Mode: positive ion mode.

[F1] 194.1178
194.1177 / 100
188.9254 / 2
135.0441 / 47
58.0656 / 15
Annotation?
Tentatively (4-carboxyphenyl)methyl-trimethylazanium, C[N+](C)(C)Cc1ccc(C(=O)O)cc1 (C11H16NO2, [M]+). Confidence 0.57. RT = 2 s.
Peak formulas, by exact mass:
  58.0656: C3H8N+
  135.0441: C8H7O2+
  194.1177: C11H16NO2+ (precursor)
Candidates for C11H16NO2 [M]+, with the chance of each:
  (4-carboxyphenyl)methyl-trimethylazanium, C[N+](C)(C)Cc1ccc(C(=O)O)cc1 (0.57)
  (3-carboxyphenyl)methyl-trimethylazanium, C[N+](C)(C)Cc1cccc(C(=O)O)c1 (0.06)
  not listed (0.37)

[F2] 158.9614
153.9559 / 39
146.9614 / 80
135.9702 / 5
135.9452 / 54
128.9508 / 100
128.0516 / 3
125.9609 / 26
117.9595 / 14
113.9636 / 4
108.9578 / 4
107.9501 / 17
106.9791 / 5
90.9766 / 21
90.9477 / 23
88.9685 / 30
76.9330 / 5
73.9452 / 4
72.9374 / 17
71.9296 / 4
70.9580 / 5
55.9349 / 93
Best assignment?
Reads as inorganic or metal-containing ion. Confidence 0.80. RT = 3 s

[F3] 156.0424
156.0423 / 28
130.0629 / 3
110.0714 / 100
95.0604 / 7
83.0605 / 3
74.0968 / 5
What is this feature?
Unassigned. RT = 14 s

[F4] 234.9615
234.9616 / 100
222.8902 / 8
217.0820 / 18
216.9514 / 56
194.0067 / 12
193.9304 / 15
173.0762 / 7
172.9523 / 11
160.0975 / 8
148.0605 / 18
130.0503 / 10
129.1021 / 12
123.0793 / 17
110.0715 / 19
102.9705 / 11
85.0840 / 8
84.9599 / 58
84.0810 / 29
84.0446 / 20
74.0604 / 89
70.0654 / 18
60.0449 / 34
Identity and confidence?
Reads as inorganic or metal-containing ion. A better scan would help confirm this. Confidence 0.78. RT = 15 s

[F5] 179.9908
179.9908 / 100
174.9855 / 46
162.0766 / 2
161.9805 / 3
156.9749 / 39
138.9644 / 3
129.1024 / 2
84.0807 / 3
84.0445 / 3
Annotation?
Reads as inorganic or metal-containing ion. Confidence 0.80. RT = 15 s

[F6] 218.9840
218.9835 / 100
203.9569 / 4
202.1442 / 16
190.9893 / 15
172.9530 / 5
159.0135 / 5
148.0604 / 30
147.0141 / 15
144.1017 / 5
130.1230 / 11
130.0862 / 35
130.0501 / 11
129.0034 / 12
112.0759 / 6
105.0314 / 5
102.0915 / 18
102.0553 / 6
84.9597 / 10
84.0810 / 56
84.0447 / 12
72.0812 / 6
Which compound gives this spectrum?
Precursor loses CO to 190.9893. RT = 15 s

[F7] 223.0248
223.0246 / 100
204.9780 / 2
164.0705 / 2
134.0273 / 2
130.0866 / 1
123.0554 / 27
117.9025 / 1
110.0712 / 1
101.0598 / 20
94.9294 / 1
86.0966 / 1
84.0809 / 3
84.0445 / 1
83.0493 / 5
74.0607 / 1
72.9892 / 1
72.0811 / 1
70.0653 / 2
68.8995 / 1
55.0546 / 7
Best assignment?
Not annotated. RT = 16 s

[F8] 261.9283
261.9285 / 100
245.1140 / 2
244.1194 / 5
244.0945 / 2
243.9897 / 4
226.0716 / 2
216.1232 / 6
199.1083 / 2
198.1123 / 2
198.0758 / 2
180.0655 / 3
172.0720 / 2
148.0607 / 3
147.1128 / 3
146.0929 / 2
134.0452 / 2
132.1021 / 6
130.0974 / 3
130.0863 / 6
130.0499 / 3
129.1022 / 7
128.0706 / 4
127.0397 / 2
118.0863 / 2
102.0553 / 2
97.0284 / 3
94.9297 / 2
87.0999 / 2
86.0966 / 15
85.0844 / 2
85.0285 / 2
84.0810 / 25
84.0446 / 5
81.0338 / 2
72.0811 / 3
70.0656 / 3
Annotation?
Unassigned. RT = 17 s

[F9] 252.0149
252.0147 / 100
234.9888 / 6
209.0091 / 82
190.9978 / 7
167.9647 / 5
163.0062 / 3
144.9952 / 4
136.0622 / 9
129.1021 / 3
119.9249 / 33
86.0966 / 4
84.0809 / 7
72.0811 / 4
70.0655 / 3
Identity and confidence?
Precursor loses HNCO to 209.0091. RT = 17 s

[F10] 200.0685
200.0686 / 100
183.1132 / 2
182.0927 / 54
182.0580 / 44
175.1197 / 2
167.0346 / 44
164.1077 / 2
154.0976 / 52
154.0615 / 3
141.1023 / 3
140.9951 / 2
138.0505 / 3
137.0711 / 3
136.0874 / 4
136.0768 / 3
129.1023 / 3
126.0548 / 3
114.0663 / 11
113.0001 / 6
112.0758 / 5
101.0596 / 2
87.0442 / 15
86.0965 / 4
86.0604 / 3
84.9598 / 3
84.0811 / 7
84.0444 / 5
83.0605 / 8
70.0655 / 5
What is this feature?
Ion formula probably C7H15KNO3+. Another ion of the same compound would help confirm this. RT = 17 s

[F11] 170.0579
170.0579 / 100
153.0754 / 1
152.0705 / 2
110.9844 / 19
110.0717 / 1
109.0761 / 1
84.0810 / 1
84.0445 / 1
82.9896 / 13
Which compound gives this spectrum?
Ranked ion formulas (unconfirmed): C4H13NO4P+ (55% of fragment height). Precursor loses C3H9N to 110.9844. RT = 17 s

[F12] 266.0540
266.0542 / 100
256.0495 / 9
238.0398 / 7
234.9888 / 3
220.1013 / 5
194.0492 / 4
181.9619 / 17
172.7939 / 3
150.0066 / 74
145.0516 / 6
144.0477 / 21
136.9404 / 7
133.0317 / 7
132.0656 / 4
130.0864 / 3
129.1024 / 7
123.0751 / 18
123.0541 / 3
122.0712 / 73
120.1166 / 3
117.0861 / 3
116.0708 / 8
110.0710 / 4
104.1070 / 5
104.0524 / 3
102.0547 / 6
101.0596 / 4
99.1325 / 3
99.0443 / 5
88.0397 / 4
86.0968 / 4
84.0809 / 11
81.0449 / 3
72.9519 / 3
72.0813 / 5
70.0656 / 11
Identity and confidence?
Ranked ion formulas (unconfirmed): C7H13N3O6P+ (55% of fragment height). Fragments with one fitting formula: 132.0656 C5H10NO3+, 129.1024 C6H13N2O+, 122.0712 C6H8N3+, 116.0708 C5H10NO2+, 110.0710 C5H8N3+, 102.0547 C4H8NO2+, 101.0596 C5H9O2+, 99.0443 C5H7O2+, 88.0397 C3H6NO2+, 86.0968 C5H12N+, 84.0809 C5H10N+, 72.0813 C4H10N+, 70.0656 C4H8N+. Often a marker: 70.0656 (proline immonium); isomers are possible. RT = 18 s

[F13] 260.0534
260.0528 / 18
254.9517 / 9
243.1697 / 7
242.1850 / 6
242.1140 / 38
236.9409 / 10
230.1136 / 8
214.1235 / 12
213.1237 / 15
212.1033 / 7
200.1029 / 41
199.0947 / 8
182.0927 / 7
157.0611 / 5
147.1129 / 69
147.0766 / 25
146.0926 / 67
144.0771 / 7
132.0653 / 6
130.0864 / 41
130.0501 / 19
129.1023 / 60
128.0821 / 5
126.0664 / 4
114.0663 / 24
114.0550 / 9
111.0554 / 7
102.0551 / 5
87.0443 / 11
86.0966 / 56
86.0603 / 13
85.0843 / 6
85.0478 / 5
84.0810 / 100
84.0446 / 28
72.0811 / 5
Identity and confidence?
Fragments with one fitting formula: 157.0611 C6H9N2O3+, 144.0771 C5H10N3O2+, 132.0653 C5H10NO3+, 130.0501 C5H8NO3+, 114.0663 C4H8N3O+, 114.0550 C5H8NO2+, 111.0554 C5H7N2O+, 87.0443 C4H7O2+, 86.0603 C4H8NO+, 84.0446 C4H6NO+. Often a marker: 84.0446 (glutamate or glutamine fragment); isomers are possible. RT = 18 s

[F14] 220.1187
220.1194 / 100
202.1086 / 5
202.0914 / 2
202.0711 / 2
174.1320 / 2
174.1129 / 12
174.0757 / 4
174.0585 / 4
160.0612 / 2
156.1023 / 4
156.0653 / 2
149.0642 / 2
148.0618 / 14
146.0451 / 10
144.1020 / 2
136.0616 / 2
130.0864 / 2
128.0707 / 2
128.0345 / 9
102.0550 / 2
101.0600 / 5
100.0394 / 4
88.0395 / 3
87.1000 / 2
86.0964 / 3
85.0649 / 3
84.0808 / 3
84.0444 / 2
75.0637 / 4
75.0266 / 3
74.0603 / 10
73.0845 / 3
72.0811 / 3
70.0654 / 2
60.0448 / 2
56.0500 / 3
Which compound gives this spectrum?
Ion formula C10H14N5O+; adduct and structure open. A better scan would help confirm this. RT = 21 s

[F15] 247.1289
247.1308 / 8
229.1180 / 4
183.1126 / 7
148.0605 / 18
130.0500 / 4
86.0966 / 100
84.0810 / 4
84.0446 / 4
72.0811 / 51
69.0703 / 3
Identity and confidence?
Likely Val-Glu, CC(C)C(N)C(=O)NC(CCC(=O)O)C(=O)O or a close isomer (C10H18N2O5, [M+H]+). Likely class: Carboxylic acids and derivatives. Confidence 0.71. RT = 22 s.
Peak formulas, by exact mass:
  72.0811: C4H10N+
  84.0446: C4H6NO+
  86.0966: C5H12N+
  148.0605: C5H10NO4+
  183.1126: C9H15N2O2+
  247.1308: C10H19N2O5+ (precursor)
Candidates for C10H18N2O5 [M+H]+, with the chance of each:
  Val-Glu, CC(C)C(N)C(=O)NC(CCC(=O)O)C(=O)O (0.71)
  not listed (0.29)

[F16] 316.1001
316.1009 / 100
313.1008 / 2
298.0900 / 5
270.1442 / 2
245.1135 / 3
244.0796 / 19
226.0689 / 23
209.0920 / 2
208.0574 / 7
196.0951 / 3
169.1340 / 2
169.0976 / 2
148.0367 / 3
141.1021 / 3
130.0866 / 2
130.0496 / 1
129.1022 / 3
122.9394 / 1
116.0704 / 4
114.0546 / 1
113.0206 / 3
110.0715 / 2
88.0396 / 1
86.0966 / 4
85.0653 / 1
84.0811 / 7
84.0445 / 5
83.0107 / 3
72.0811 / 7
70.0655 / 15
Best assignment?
Likely N-Acetylmuramic Acid, CC(=O)NC1C(O)OC(CO)C(O)C1OC(C)C(=O)O (C11H19NO8, [M+Na]+). Likely class: Organooxygen compounds. Confidence 0.82. RT = 22 s.
Peak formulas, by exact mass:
  70.0655: C4H8N+
  72.0811: C4H10N+
  83.0107: C2H4NaO2+
  84.0445: C4H6NO+
  84.0811: C5H10N+
  85.0653: C5H9O+
  86.0966: C5H12N+
  88.0396: C3H6NO2+
  113.0206: C3H6NaO3+
  114.0546: C5H8NO2+
  116.0704: C5H10NO2+
  130.0496: C5H8NO3+
  130.0866: C6H12NO2+
  148.0367: C6H7NNaO2+
  196.0951: C8H15NNaO3+
  208.0574: C8H11NNaO4+
  226.0689: C8H13NNaO5+
  244.0796: C8H15NNaO6+
  298.0900: C11H17NNaO7+
  316.1009: C11H19NNaO8+ (precursor)
Candidates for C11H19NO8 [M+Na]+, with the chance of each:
  N-Acetylmuramic Acid, CC(=O)NC1C(O)OC(CO)C(O)C1OC(C)C(=O)O (0.89)
  not listed (0.11)

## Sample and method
Species: Homo sapiens
Acquired on: Q Exactive
Treatment: Rox diet
Material: feces
Clinical group: rheumatoid arthritis
Time: 14 days after diet start
Project: Pilot Data - Human Rheumatoid arthritis
